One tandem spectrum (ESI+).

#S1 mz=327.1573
327.160 100 C20H23O4+ (precursor)
205.122 44 C13H17O2+ (C7H6O2 lost)
297.112 25 C18H17O4+ (C2H6 lost)
239.070 25 C15H11O3+ (C5H12O lost)
167.070 24 C9H11O3+ (C11H12O lost)
149.061 23 C9H9O2+ (C11H14O2 lost)
271.096 23 C16H15O4+ (C4H8 lost)
223.133 19 C13H19O3+ (C7H4O lost)
285.114 17
241.049 13 C14H9O4+ (C6H14 lost)
255.064 10
123.116 10
187.111 9 C13H15O+ (C7H8O3 lost)
253.086 9 C16H13O3+ (C4H10O lost)
213.054 9 C13H9O3+ (C7H14O lost)
159.115 9
259.096 7 C15H15O4+ (C5H8 lost)
227.071 6 C14H11O3+ (C6H12O lost)
206.127 6
123.043 6 C7H7O2+
240.077 5
183.079 5
119.084 5
211.073 5
137.061 5
150.064 5
177.129 5
97.065 4 C6H9O+
81.070 4 C6H9+
113.024 4 C5H5O3+
93.067 4
121.065 4 C8H9O+
121.101 4 C9H13+
203.033 3
144.093 3
145.100 3
Assignment: Best ion formula, uncertain: C20H23O4+. Estimated probability 0.77. RT 108 s.

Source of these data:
Organism: Citrus sinensis
MS platform: maXis 4G
Preparation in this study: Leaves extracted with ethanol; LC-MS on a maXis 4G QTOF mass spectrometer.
Extract: ethanol
Material: leaf
Method: maXis 4G LC-MS
Data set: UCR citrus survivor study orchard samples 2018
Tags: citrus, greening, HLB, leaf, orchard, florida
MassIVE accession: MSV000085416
